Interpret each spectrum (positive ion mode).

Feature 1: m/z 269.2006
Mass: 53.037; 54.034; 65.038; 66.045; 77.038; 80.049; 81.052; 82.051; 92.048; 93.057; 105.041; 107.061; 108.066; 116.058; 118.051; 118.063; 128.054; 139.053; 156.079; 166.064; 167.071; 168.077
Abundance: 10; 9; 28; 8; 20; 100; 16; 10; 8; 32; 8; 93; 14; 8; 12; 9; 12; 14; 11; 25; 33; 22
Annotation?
Likely 6PPD, CC(C)CC(C)Nc1ccc(Nc2ccccc2)cc1 (C18H24N2, [M+H]+). RT 1.8 min.
Candidates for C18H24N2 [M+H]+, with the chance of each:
0.87 6PPD, CC(C)CC(C)Nc1ccc(Nc2ccccc2)cc1
0.04 4-N-hexan-2-yl-1-N-phenylbenzene-1,4-diamine, CCCCC(C)Nc1ccc(Nc2ccccc2)cc1
0.09 not listed
Peak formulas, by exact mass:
m/z 156.079 C11H10N+
m/z 139.053 C11H7+
m/z 107.061 C6H7N2+
m/z 92.048 C6H6N+
m/z 80.049 C5H6N+
m/z 77.038 C6H5+ phenyl
m/z 65.038 C5H5+
m/z 54.034 C3H4N+
m/z 53.037 C4H5+

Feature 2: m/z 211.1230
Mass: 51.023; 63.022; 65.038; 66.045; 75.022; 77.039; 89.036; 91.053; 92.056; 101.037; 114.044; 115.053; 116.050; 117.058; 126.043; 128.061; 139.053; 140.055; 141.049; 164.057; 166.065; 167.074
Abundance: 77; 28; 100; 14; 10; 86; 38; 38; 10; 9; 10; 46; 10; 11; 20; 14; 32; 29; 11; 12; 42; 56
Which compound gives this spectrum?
C14H15N2+; most likely C14H14N2 as [M+H]+. No structure assigned. RT 1.8 min.
Candidates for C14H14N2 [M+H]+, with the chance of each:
0.07 N,N-diphenylaziridin-1-amine, c1ccc(N(c2ccccc2)N2CC2)cc1
0.05 2-ethenyl-1,1-diphenylhydrazine, C=CNN(c1ccccc1)c1ccccc1
0.88 not listed
Peak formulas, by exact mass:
m/z 166.065 C12H8N+
m/z 139.053 C11H7+
m/z 116.050 C8H6N+
m/z 115.053 C9H7+
m/z 101.037 C8H5+
m/z 91.053 C7H7+
m/z 77.039 C6H5+
m/z 65.038 C5H5+
m/z 63.022 C5H3+
m/z 51.023 C4H3+

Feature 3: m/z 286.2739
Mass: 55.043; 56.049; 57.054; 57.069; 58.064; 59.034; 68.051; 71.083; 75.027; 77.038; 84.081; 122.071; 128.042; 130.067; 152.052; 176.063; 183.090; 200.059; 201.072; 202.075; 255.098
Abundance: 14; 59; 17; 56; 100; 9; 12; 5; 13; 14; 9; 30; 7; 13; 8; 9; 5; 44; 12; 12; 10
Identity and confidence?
Ion formula probably C17H36NO2+. RT 2.1 min.
Candidates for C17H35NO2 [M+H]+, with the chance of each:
0.14 3-aminopropyl tetradecanoate, CCCCCCCCCCCCCC(=O)OCCCN
0.86 not listed
Peak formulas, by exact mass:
m/z 84.081 C5H10N+
m/z 77.038 C6H5+
m/z 68.051 C4H6N+
m/z 58.064 C3H8N+
m/z 57.069 C4H9+
m/z 56.049 C3H6N+

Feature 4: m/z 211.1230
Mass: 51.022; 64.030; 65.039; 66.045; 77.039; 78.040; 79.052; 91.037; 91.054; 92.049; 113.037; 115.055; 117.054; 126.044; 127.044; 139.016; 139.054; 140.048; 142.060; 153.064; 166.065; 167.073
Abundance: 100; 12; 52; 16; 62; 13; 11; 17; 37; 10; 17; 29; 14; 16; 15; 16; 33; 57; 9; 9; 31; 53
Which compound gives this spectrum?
C14H15N2+; most likely C14H14N2 as [M+H]+. No structure assigned. RT 1.8 min.
Candidates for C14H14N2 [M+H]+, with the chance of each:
0.07 N,N-diphenylaziridin-1-amine, c1ccc(N(c2ccccc2)N2CC2)cc1
0.05 2-ethenyl-1,1-diphenylhydrazine, C=CNN(c1ccccc1)c1ccccc1
0.88 not listed
Peak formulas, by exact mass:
m/z 166.065 C12H8N+
m/z 140.048 C10H6N+
m/z 139.054 C11H7+
m/z 115.055 C9H7+
m/z 113.037 C9H5+
m/z 92.049 C6H6N+
m/z 91.054 C7H7+
m/z 79.052 C6H7+
m/z 77.039 C6H5+
m/z 65.039 C5H5+
m/z 51.022 C4H3+

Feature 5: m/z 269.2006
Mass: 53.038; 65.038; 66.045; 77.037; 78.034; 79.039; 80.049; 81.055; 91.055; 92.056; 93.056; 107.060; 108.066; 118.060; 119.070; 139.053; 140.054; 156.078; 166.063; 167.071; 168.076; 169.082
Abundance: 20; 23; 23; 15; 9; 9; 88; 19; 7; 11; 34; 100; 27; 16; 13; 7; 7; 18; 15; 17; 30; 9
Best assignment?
Likely 6PPD, CC(C)CC(C)Nc1ccc(Nc2ccccc2)cc1 (C18H24N2, [M+H]+). RT 1.8 min.
Candidates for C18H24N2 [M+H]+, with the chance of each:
0.87 6PPD, CC(C)CC(C)Nc1ccc(Nc2ccccc2)cc1
0.04 4-N-hexan-2-yl-1-N-phenylbenzene-1,4-diamine, CCCCC(C)Nc1ccc(Nc2ccccc2)cc1
0.09 not listed
Peak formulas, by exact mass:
m/z 139.053 C11H7+
m/z 107.060 C6H7N2+
m/z 91.055 C7H7+
m/z 80.049 C5H6N+
m/z 78.034 C5H4N+
m/z 77.037 C6H5+ phenyl
m/z 65.038 C5H5+
m/z 53.038 C4H5+

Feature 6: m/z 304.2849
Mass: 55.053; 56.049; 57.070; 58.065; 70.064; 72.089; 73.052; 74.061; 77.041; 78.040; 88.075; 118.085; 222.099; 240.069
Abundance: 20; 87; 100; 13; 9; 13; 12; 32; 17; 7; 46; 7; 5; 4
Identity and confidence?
C17H38NO3+; most likely C17H37NO3 as [M+H]+. No structure assigned. RT 2.1 min.
Candidates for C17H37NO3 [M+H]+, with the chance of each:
0.12 N,N-bis(2-hydroxyethyl)tridecan-1-amine oxide, CCCCCCCCCCCCC[N+]([O-])(CCO)CCO
0.03 CCCCCCCCCCCC[N+]([O-])(CCO)CCCO (in silico)
0.85 not listed
Peak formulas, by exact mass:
m/z 118.085 C5H12NO2+
m/z 88.075 C4H10NO+
m/z 74.061 C3H8NO+
m/z 70.064 C4H8N+
m/z 58.065 C3H8N+
m/z 57.070 C4H9+
m/z 56.049 C3H6N+
m/z 55.053 C4H7+

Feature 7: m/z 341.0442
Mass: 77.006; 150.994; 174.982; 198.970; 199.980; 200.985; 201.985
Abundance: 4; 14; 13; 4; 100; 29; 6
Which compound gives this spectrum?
Reads as inorganic or metal-containing ion. RT 2.1 min.

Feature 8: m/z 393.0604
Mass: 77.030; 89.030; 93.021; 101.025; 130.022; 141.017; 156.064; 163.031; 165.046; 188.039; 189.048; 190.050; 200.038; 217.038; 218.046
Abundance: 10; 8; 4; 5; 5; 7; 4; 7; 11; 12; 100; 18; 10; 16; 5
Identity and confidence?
Formula: undetermined. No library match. RT 1.6 min.

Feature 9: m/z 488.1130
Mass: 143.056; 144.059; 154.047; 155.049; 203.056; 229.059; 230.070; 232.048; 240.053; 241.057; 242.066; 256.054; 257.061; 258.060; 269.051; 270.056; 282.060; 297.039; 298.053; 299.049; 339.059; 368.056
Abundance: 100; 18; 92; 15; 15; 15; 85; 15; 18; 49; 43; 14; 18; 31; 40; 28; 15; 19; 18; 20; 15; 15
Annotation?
Ranked ion formulas (unconfirmed): C18H22N3O13+, score 0.18. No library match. RT 1.7 min.

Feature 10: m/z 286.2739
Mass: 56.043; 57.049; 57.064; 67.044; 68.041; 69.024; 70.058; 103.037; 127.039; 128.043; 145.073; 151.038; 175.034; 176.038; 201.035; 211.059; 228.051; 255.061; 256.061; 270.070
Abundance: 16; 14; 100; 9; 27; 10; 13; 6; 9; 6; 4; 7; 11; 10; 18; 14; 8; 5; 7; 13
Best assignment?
Ion formula probably C17H36NO2+. Some main peaks are unassigned, so the spectrum may be mixed. RT 2.1 min.

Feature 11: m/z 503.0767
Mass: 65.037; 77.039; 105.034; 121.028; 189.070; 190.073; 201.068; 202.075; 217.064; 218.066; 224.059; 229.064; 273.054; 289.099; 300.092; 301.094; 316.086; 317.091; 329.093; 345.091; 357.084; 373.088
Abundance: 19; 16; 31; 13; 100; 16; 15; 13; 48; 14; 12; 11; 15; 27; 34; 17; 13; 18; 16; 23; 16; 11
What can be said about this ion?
Reads as metal adduct ion. RT 1.9 min.

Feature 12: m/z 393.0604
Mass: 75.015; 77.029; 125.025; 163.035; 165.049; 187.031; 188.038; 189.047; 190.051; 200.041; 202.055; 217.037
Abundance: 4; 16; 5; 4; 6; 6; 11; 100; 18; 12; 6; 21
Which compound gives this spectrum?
Ranked ion formulas (unconfirmed): C20H11F2N4OS+, score 0.89. The first would be C20H10F2N4OS as [M+H]+. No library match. RT 1.6 min.

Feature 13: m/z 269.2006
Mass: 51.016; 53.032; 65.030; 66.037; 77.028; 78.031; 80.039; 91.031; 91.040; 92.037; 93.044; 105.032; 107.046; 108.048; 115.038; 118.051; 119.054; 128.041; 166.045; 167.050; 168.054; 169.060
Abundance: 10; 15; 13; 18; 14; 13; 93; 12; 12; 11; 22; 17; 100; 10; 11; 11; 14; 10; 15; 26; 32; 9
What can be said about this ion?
Composition C18H25N2+; not identified further. This scan alone may not settle the call. Some main peaks are unassigned, so the spectrum may be mixed. RT 1.8 min.

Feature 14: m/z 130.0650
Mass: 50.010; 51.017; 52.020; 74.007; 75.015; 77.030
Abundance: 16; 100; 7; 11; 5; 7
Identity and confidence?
Ion formula probably C9H8N+. Some main peaks are unassigned, so the spectrum may be mixed. RT 1.9 min.

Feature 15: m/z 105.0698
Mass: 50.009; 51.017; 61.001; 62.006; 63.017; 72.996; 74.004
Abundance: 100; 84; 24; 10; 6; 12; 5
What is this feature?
Composition C8H9+; not identified further. Some main peaks are unassigned, so the spectrum may be mixed. RT 2.0 min.

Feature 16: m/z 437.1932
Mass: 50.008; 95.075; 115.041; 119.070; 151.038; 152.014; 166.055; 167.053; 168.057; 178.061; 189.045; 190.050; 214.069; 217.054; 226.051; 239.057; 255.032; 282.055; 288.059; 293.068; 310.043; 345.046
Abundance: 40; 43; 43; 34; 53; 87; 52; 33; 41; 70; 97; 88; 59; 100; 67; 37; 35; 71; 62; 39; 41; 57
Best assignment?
Ion formula probably C24H30NaO6+. This scan alone may not settle the call. Some main peaks are unassigned, so the spectrum may be mixed. RT 2.1 min.

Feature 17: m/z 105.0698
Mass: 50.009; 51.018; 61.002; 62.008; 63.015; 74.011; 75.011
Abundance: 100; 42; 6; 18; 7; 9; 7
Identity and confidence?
Composition C8H9+; not identified further. Some main peaks are unassigned, so the spectrum may be mixed. RT 2.0 min.

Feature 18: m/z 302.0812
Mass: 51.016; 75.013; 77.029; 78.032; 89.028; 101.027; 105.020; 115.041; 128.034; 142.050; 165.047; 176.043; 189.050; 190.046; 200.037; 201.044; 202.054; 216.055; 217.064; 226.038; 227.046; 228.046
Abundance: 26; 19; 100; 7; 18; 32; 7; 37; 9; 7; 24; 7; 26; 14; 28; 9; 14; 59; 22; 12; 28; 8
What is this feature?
Composition C19H12NO3+; not identified further. This scan alone may not settle the call. Some main peaks are unassigned, so the spectrum may be mixed. RT 1.7 min.

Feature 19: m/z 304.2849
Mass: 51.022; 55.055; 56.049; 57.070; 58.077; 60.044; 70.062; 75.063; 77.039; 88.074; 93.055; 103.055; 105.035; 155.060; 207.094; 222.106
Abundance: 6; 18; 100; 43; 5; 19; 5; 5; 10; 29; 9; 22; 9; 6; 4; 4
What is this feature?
C17H38NO3+; most likely C17H37NO3 as [M+H]+. No structure assigned. RT 2.1 min.
Candidates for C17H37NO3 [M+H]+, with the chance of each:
0.12 N,N-bis(2-hydroxyethyl)tridecan-1-amine oxide, CCCCCCCCCCCCC[N+]([O-])(CCO)CCO
0.03 CCCCCCCCCCCC[N+]([O-])(CCO)CCCO (in silico)
0.85 not listed
Peak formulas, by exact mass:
m/z 93.055 C3H9O3+
m/z 88.074 C4H10NO+
m/z 77.039 C6H5+
m/z 60.044 C2H6NO+
m/z 57.070 C4H9+
m/z 56.049 C3H6N+
m/z 55.055 C4H7+
m/z 51.022 C4H3+

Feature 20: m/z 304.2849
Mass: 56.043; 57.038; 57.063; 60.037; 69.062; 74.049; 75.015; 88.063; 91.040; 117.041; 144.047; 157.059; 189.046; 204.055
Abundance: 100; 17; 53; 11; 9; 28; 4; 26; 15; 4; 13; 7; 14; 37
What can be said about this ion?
Ion formula probably C17H38NO3+. This ion alone may not settle the call. Some main peaks are unassigned, so the spectrum may be mixed. RT 2.1 min.

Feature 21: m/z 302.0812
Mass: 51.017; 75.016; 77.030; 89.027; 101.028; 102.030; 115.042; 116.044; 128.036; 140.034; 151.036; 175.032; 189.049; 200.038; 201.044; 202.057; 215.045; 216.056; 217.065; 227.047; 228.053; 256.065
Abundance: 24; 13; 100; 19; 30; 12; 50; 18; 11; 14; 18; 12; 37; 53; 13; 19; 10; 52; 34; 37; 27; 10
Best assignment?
Composition C19H12NO3+; not identified further. This scan alone may not settle the call. Some main peaks are unassigned, so the spectrum may be mixed. RT 1.7 min.

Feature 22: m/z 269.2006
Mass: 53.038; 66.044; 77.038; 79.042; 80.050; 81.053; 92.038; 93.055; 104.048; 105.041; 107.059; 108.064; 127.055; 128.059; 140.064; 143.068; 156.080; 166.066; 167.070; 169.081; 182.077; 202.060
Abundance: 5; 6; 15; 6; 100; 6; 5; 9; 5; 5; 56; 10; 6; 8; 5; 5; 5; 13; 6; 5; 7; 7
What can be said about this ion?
C18H25N2+; most likely C18H24N2 as [M+H]+. No structure assigned. This scan alone may not settle the call. RT 1.8 min.
Candidates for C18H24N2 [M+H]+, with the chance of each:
0.22 6PPD, CC(C)CC(C)Nc1ccc(Nc2ccccc2)cc1
0.11 4-N-hexan-2-yl-1-N-phenylbenzene-1,4-diamine, CCCCC(C)Nc1ccc(Nc2ccccc2)cc1
0.67 not listed
Peak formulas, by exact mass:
m/z 156.080 C11H10N+
m/z 127.055 C10H7+
m/z 107.059 C6H7N2+
m/z 104.048 C7H6N+
m/z 80.050 C5H6N+
m/z 77.038 C6H5+
m/z 53.038 C4H5+

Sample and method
Species: Antarctic bacteria
Instrument: Agilent QTOF
Medium: YES
Treatment: lipopolysaccharide (LPS)
Study: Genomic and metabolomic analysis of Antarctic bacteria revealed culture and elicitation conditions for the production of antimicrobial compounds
Keywords: Metabolome, Antarctic, Bacteria
